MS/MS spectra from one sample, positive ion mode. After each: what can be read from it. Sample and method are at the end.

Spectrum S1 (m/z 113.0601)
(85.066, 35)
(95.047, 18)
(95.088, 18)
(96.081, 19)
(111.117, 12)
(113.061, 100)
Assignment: Mass differences fit CO to 85.066. C6H9O2+; most likely C6H8O2 as [M+H]+. No structure assigned. tR 1.1 min.

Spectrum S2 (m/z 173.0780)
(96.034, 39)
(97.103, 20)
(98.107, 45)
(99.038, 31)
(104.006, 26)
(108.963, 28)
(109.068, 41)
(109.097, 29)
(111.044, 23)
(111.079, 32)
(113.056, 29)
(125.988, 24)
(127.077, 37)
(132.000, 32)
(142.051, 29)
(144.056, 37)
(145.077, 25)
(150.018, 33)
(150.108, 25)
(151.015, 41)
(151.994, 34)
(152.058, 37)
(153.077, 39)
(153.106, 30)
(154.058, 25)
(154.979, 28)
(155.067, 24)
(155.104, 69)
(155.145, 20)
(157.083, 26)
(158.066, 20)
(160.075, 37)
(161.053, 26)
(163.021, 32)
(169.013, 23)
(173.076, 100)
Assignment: Mass differences fit H2O to 155.067, C2H4O2 to 113.056. tR 1.1 min.

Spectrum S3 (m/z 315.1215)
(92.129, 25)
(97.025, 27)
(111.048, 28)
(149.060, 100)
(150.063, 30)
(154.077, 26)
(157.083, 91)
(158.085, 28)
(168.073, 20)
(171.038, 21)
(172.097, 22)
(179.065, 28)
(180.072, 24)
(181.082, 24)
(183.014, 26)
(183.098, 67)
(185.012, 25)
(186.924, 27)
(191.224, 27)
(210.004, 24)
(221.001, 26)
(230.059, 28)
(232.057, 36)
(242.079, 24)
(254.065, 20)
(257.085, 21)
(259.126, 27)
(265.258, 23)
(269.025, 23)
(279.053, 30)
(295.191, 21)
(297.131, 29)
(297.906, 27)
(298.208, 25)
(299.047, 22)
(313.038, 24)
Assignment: Ion formula probably C18H19O5+. A better scan would help confirm this. Much of the strong signal is not assigned to this ion. tR 1.1 min.

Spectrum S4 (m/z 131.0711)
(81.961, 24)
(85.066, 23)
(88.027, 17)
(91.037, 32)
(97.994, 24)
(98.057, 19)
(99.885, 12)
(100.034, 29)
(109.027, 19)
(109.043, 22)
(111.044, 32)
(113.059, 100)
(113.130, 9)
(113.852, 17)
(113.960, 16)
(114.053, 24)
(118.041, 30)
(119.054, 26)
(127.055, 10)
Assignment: Mass differences fit CH2O2 to 85.066. Ion formula C6H11O3+; adduct and structure open. Much of the strong signal is not assigned to this ion. tR 1.1 min.

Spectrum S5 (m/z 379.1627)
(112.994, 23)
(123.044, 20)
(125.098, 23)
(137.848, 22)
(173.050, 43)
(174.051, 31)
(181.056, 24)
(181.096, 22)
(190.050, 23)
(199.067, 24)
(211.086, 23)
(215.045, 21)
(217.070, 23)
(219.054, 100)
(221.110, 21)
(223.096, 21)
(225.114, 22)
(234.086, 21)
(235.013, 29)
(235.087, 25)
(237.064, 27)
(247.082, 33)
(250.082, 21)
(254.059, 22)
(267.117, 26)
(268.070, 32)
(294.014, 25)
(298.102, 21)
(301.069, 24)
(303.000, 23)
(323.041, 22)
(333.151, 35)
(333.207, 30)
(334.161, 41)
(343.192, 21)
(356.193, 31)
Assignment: Fragments with one fitting formula: 125.098 C8H13O+. tR 1.2 min.

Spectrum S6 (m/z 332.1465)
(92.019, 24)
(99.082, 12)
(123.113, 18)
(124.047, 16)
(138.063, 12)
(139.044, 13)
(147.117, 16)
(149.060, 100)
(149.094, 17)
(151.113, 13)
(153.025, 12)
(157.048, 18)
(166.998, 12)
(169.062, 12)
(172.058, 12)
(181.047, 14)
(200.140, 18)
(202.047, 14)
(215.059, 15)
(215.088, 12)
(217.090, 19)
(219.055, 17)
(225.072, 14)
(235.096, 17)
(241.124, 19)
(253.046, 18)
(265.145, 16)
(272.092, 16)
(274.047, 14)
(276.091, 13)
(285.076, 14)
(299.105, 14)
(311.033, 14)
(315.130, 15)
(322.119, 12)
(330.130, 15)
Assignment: Ion formula probably C18H22NO5+. A better scan would help confirm this. tR 1.2 min.

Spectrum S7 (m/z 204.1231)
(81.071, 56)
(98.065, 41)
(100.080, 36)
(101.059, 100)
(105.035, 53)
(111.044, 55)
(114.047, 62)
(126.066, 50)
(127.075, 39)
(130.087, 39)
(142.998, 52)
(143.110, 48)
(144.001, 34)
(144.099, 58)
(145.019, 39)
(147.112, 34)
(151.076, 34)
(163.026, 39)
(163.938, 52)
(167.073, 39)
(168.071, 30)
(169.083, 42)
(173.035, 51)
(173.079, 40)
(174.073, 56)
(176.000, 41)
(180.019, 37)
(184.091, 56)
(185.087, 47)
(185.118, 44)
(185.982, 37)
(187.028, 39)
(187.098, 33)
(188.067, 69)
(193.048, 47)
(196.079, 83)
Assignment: Mass differences fit NH3 to 187.098, CH5N to 173.079. Fragments with one fitting formula: 81.071 C6H9+. tR 1.2 min.

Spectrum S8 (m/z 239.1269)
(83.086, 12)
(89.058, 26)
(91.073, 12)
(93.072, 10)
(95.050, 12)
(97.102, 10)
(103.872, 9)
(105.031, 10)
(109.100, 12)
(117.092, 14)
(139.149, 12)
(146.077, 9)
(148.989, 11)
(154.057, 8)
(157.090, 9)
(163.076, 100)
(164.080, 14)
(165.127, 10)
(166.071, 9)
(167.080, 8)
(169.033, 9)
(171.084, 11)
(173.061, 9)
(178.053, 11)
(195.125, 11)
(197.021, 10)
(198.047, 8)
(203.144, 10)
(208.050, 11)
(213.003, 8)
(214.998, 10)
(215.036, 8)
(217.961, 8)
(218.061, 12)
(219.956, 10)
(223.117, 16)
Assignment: Ion formula probably C13H19O4+. A better scan would help confirm this. tR 1.3 min.

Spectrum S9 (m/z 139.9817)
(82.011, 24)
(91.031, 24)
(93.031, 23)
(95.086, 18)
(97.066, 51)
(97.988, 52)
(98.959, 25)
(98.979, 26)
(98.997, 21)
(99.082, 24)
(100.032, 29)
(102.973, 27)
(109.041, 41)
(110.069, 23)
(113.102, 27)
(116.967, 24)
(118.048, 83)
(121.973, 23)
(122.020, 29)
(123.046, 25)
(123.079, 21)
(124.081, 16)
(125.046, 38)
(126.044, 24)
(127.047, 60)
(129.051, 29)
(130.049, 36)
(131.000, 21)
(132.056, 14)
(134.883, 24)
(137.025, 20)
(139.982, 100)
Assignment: Likely inorganic or metal-containing ion. A better scan would help confirm this. (p = 0.60). tR 1.3 min.

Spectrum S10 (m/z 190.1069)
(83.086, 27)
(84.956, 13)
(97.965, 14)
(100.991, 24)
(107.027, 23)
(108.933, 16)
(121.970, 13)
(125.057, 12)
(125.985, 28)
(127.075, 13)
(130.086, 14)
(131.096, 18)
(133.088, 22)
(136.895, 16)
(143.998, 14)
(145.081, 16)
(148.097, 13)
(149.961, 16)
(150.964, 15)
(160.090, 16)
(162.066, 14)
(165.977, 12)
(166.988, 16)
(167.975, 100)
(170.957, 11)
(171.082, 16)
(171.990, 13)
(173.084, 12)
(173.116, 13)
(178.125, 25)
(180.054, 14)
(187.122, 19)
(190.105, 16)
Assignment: Mass differences fit C2H4O2 to 130.086. Ion formula probably C8H16NO4+. A better scan would help confirm this. Much of the strong signal is not assigned to this ion. tR 1.3 min.

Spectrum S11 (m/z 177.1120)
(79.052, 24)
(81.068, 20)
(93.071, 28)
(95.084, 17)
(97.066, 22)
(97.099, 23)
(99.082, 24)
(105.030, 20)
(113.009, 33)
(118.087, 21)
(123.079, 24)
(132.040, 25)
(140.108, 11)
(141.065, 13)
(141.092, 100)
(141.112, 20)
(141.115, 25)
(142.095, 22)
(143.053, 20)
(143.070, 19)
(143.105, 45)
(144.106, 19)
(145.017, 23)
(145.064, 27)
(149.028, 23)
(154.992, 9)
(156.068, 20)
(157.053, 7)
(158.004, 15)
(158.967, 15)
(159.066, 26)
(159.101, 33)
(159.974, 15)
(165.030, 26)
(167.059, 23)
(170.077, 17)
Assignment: Mass differences fit H2O to 159.101, 2 H2O to 141.092, 3 H2O to 123.079. Ion formula probably C8H17O4+. Much of the strong signal is not assigned to this ion. tR 1.3 min.

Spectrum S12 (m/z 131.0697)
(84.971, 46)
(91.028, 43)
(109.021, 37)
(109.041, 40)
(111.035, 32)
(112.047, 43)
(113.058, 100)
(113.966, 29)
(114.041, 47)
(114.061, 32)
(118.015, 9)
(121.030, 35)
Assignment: Mass differences fit H2O to 113.058. Ion formula probably C6H11O3+. A better scan would help confirm this. Much of the strong signal is not assigned to this ion. tR 1.4 min.

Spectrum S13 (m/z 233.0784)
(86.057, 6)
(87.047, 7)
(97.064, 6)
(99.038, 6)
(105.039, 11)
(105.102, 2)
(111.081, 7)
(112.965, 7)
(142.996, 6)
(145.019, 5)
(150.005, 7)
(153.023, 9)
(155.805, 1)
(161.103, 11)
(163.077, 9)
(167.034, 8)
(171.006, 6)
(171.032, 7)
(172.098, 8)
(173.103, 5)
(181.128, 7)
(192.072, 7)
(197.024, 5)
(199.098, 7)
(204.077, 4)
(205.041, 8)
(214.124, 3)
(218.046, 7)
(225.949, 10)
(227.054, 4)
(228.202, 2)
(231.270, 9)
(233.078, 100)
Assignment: Ion formula probably C11H14NaO4+. Another ion of the same compound would help confirm this. tR 1.4 min.

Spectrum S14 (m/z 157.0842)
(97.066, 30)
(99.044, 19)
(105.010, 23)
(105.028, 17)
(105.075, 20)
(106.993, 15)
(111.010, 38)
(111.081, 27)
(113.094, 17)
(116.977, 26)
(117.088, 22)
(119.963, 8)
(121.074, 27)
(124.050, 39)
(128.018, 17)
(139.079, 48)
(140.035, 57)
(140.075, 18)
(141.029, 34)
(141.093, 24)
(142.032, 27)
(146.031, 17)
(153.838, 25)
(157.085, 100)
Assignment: Mass differences fit CO2 to 113.094. Ion formula C6H14NaO3+; adduct and structure open. Another ion of the same compound would help confirm this. Much of the strong signal is not assigned to this ion. tR 1.4 min.

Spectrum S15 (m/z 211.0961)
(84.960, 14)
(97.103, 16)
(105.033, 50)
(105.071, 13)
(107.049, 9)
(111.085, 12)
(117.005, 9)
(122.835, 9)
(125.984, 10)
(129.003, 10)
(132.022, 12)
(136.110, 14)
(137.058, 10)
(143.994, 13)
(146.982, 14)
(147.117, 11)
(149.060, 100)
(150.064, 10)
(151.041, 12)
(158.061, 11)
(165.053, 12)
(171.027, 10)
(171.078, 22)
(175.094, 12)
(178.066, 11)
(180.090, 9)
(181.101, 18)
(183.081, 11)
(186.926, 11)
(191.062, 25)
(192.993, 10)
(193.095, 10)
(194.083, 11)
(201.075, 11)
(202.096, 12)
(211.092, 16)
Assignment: Mass differences fit C2H6O to 165.053. Ion formula probably C11H15O4+. Much of the strong signal is not assigned to this ion. tR 1.4 min.

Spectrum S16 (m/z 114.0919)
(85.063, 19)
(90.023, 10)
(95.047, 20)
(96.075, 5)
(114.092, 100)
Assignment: Ion formula probably C6H12NO+. tR 1.4 min.

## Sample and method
Source: Homo sapiens
Acquired on: maXis (Bruker Daltonics maXis series)
Preparation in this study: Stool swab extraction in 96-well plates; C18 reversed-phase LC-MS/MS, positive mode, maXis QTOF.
Sample metadata: material: human stool
Study: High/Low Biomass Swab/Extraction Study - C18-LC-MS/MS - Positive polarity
Tags: HighBiomass, LowBiomass
Accession: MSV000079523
